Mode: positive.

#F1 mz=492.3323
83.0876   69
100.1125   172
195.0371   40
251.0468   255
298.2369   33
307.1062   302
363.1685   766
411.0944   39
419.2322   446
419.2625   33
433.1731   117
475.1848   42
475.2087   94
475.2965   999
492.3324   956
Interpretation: Low-mass fragments fit 100.1125 C6H14N+. Candidate ion formulas, none certain: C28H46NO6+ (score 0.17, explains 57%). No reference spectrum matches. RT = 2.0 min

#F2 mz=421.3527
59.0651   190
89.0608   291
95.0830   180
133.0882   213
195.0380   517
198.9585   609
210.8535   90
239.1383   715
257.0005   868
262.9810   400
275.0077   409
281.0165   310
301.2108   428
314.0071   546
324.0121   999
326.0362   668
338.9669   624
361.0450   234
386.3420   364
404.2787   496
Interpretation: Tentative composition C23H49O6+. This scan alone may not settle the call. Much of the strong signal is not assigned to this ion. RT = 2.3 min

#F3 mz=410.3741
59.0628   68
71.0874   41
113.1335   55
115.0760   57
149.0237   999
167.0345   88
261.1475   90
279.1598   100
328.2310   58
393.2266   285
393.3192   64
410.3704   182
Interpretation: Low-mass fragments fit 115.0760 C6H11O2+, 113.1335 C8H17+. No confident formula. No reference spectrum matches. RT = 2.5 min

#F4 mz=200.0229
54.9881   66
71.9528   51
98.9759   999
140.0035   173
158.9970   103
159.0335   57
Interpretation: Likely calcium adduct ion: CaC6H10NO4+. RT = 2.6 min

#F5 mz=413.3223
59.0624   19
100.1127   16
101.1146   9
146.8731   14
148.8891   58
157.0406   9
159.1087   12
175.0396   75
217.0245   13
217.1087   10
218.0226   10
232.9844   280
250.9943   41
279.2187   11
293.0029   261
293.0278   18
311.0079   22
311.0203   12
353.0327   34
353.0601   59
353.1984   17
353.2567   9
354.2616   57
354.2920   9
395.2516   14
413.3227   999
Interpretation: The ion is C22H46NaO5+. This ion alone may not settle the call. RT = 2.8 min

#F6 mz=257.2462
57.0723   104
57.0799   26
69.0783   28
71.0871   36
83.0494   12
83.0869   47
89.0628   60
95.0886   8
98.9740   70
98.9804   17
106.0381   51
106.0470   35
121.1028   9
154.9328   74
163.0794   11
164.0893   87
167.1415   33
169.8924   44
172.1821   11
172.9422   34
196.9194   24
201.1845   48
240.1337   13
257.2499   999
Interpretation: Losses from the precursor: C4H8 to 201.1845. Low-mass fragments fit 172.1821 C9H22N3+. No confident formula. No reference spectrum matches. RT = 2.8 min

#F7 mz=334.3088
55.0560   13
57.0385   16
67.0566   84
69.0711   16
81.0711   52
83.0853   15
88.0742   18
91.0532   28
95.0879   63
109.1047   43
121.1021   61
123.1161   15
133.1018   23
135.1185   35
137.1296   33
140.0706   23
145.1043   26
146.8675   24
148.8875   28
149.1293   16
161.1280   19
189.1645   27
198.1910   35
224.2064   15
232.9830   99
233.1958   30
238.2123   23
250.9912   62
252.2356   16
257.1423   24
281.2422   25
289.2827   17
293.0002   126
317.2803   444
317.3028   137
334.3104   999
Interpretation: The ion is C22H40NO+. This scan alone may not settle the call. RT = 3.4 min

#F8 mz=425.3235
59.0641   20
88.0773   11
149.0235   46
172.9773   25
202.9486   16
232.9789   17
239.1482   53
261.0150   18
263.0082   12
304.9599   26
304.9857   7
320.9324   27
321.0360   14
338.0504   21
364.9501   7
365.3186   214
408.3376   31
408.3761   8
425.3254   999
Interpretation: Tentative composition C23H46NaO5+. This ion alone may not settle the call. RT = 3.6 min

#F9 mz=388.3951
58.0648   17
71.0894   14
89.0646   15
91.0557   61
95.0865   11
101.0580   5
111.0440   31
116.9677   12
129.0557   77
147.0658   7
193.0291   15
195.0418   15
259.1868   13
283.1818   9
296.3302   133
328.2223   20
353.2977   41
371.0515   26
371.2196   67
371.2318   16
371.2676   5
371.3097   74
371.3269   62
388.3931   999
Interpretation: Low-mass fragments fit 129.0557 C6H9O3+, 95.0865 C7H11+, 58.0648 C3H8N+. No confident formula. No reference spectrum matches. RT = 3.7 min

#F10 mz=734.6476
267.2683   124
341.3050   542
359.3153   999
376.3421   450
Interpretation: Tentatively the lipid MG 18:0 (C21H42O4, [2M+NH4]+). This ion alone may not settle the call. RT = 3.8 min

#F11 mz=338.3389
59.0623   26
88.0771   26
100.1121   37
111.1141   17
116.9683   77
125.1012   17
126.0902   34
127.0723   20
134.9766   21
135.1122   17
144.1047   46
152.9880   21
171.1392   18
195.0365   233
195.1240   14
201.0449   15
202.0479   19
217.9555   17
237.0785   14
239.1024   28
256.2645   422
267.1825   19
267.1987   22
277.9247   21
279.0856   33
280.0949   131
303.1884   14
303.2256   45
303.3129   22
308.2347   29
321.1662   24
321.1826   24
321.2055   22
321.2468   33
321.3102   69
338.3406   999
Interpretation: [M+H]+ of C22H43NO; a weak lead is N-cyclohexylhexadecanamide, CCCCCCCCCCCCCCCC(=O)NC1CCCCC1 or something close to it. RT = 4.4 min

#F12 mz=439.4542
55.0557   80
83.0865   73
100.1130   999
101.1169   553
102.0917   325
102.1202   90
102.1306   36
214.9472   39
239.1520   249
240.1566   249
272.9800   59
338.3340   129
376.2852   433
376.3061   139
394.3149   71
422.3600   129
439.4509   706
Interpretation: Low-mass fragments fit 100.1130 C6H14N+, 83.0865 C6H11+. No confident formula. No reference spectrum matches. RT = 4.6 min

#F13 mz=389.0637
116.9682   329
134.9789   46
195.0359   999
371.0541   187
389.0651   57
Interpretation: The ion at 195.0359 would be the monomer if this is a proton-bound dimer. Losses from the precursor: H2O to 371.0541. No confident formula. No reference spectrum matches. RT = 5.2 min

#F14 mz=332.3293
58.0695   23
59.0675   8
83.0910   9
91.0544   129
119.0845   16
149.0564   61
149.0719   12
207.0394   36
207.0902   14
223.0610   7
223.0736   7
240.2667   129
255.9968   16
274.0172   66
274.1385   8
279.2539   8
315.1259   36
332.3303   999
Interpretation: Tentative composition C23H42N+. This spectrum alone may not be enough to confirm it. RT = 5.4 min

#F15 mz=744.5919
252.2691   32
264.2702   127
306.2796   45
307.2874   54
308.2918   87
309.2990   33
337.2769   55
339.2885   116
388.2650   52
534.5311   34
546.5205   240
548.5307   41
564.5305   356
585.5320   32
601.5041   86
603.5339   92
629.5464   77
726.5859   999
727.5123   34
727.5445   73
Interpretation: Losses from the precursor: H2O to 726.5859, C6H12O6 to 564.5305. Tentatively the lipid HexCer 36:1;O3 (C42H81NO9, [M+H]+). RT = 5.5 min

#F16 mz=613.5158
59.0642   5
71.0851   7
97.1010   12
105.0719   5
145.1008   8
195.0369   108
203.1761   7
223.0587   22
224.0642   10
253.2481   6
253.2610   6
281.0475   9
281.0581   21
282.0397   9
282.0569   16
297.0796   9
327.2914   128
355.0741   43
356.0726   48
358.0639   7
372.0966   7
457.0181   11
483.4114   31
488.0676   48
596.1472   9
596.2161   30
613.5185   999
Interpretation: Tentative composition C40H69O4+. This scan alone may not settle the call. RT = 5.6 min

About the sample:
Sample origin: Mus musculus
Study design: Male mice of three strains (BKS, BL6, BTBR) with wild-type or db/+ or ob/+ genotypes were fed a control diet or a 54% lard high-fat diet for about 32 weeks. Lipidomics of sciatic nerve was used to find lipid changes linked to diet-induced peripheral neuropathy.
Treatment: control diet
Time: 36 weeks of age
Genotype: wild type
Material: sciatic nerve
Strain: BKS (C57BLKS/J)
Method: QTOF positive mode
Title: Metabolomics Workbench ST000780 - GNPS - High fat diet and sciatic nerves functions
